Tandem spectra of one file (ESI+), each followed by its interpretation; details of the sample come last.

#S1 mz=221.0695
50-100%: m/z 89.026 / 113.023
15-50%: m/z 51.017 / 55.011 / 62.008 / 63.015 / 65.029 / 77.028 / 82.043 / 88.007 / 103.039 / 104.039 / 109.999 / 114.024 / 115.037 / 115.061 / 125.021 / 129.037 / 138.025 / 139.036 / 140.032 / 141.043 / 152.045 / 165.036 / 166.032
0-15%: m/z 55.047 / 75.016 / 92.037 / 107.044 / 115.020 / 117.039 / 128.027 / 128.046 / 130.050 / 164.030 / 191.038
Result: Ion formula C14H9N2O+; adduct and structure open. A better scan would help confirm this. Some main peaks are unassigned, so the spectrum may be mixed. Retention time: 92 s.

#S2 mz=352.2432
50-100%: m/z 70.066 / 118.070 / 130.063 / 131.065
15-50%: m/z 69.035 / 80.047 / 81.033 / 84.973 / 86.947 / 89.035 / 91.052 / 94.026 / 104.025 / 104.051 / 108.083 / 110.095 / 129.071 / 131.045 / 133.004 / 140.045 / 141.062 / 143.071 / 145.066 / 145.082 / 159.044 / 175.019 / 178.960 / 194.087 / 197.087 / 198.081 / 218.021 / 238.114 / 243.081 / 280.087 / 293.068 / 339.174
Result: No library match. No formula scored well. By mass alone: 70.066 C4H8N+, 69.035 C4H5O+. Commonly read as 70.066 (proline immonium), though other structures fit. Retention time: 93 s.

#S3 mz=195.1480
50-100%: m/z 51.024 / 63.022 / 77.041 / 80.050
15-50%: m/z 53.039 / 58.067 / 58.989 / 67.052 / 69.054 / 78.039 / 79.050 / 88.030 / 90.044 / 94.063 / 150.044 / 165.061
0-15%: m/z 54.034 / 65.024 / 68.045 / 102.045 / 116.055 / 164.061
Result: Tentative composition C11H19N2O+. Some main peaks are unassigned, so the spectrum may be mixed. Retention time: 93 s.

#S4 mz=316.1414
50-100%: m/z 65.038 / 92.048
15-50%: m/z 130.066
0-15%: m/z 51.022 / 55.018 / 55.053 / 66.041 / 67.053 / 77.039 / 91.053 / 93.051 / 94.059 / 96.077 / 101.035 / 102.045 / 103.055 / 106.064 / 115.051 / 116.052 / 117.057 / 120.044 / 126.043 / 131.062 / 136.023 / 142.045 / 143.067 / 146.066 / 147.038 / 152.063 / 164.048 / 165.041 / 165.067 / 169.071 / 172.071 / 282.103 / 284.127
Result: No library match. No formula scored well. By mass alone: 103.055 C8H7+, 77.039 C6H5+, 55.018 C3H3O+. Retention time: 94 s.

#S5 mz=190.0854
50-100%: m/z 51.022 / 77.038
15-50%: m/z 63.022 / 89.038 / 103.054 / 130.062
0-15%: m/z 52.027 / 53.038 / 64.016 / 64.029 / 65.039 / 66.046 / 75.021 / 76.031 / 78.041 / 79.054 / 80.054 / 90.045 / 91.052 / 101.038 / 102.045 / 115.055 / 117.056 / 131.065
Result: Tentative composition C11H12NO2+. Retention time: 95 s.
Annotated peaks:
  m/z 115.055 C9H7+ loss of C2H5NO2
  m/z 103.054 C8H7+ loss of C3H5NO2
  m/z 101.038 C8H5+ loss of C3H7NO2
  m/z 89.038 C7H5+
  m/z 79.054 C6H7+
  m/z 77.038 C6H5+
  m/z 65.039 C5H5+
  m/z 63.022 C5H3+
  m/z 51.022 C4H3+

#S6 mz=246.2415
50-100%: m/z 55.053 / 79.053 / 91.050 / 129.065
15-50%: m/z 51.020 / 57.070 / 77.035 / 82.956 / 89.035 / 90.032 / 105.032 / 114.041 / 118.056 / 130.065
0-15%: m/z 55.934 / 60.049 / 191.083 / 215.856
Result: Tentative composition C14H32NO2+. A better scan would help confirm this. Some main peaks are unassigned, so the spectrum may be mixed. Retention time: 99 s.

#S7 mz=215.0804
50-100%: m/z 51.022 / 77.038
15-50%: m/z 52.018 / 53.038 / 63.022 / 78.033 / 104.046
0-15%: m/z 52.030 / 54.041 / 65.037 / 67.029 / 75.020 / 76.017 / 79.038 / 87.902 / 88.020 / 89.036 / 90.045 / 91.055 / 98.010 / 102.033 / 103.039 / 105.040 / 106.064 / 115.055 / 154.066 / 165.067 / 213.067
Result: Tentative composition C12H11N2O2+. Retention time: 101 s.
Annotated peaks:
  m/z 106.064 C7H8N+
  m/z 102.033 C7H4N+
  m/z 91.055 C7H7+
  m/z 78.033 C5H4N+
  m/z 77.038 C6H5+
  m/z 67.029 C3H3N2+
  m/z 65.037 C5H5+
  m/z 63.022 C5H3+
  m/z 53.038 C4H5+
  m/z 52.018 C3H2N+
  m/z 51.022 C4H3+

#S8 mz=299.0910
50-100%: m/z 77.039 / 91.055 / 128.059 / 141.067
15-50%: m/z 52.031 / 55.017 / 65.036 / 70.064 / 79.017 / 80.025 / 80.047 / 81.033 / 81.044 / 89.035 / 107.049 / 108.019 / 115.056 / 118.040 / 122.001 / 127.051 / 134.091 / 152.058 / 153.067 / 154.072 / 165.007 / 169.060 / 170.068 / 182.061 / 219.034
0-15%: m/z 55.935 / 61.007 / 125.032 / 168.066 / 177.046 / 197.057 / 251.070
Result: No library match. No formula scored well. By mass alone: 91.055 C7H7+, 77.039 C6H5+, 70.064 C4H8N+, 55.017 C3H3O+. Commonly read as 91.055 (benzyl or tropylium), 70.064 (proline immonium), though other structures fit. Retention time: 101 s.

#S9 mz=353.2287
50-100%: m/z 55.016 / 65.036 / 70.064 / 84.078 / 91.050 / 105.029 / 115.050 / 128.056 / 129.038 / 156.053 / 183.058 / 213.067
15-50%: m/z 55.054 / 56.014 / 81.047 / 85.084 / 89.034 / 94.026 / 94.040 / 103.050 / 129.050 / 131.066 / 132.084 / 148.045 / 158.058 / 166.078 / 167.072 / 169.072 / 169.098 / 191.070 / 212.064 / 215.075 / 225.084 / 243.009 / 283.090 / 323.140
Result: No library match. No formula scored well. By mass alone: 70.064 C4H8N+, 56.014 C2H2NO+, 55.054 C4H7+, 55.016 C3H3O+. Commonly read as 70.064 (proline immonium), though other structures fit. Retention time: 102 s.

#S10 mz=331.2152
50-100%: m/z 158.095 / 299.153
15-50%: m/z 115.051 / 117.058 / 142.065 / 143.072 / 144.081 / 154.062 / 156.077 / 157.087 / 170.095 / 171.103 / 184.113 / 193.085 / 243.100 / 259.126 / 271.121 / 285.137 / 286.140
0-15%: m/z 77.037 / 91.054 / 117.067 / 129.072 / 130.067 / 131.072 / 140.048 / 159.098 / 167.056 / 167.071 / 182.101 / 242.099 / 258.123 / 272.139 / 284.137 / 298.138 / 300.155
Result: [M]+ of C23H27N2; best candidate, uncertain: CN1C(=CC2=[N+](C)c3ccccc3C2(C)C)C(C)(C)c2ccccc21. Some main peaks are unassigned, so the spectrum may be mixed. Retention time: 103 s.

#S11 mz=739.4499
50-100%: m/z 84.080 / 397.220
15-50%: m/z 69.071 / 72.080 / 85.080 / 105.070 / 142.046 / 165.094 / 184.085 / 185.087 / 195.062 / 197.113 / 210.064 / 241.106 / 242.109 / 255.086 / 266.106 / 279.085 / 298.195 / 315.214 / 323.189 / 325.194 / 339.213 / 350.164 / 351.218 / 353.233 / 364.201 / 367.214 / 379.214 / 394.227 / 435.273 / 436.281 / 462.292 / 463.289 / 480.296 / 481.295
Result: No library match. No formula scored well. By mass alone: 105.070 C8H9+, 84.080 C5H10N+, 72.080 C4H10N+, 69.071 C5H9+. Commonly read as 84.080 (lysine or pipecolate immonium), though other structures fit. Retention time: 106 s.

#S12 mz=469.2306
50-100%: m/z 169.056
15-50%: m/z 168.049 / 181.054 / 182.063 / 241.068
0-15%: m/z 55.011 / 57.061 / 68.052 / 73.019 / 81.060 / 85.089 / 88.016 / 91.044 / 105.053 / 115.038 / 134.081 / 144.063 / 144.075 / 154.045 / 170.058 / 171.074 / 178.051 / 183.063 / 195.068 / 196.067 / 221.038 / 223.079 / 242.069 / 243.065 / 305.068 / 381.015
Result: Tentative composition C21H38KN2O7+. Another ion of the same compound would help confirm this. Some main peaks are unassigned, so the spectrum may be mixed. Retention time: 108 s.

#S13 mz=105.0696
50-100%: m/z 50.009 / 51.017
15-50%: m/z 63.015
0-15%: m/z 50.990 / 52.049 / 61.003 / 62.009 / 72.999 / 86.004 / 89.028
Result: Ion formula C8H9+; adduct and structure open. Some main peaks are unassigned, so the spectrum may be mixed. Retention time: 112 s.

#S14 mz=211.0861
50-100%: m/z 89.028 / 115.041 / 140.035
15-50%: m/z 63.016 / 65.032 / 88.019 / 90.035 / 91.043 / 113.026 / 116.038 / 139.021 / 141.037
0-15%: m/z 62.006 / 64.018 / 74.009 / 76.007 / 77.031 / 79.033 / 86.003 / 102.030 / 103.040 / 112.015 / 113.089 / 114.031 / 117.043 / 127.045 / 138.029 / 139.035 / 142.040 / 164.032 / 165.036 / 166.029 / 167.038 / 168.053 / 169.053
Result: Likely formula C13H10N2O ([M+H]+, ion C13H11N2O+). A better scan would help confirm this. Retention time: 114 s.
Annotated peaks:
  m/z 90.035 C6H4N+

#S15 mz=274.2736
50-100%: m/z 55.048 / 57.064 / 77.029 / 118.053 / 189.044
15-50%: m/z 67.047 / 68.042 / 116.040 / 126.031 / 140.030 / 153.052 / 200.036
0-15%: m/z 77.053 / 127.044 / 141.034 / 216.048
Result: Tentative composition C16H36NO2+. A better scan would help confirm this. Some main peaks are unassigned, so the spectrum may be mixed. Retention time: 115 s.

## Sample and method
Organism: Antarctic bacteria
MS platform: Agilent QTOF
Medium: IMA
Title: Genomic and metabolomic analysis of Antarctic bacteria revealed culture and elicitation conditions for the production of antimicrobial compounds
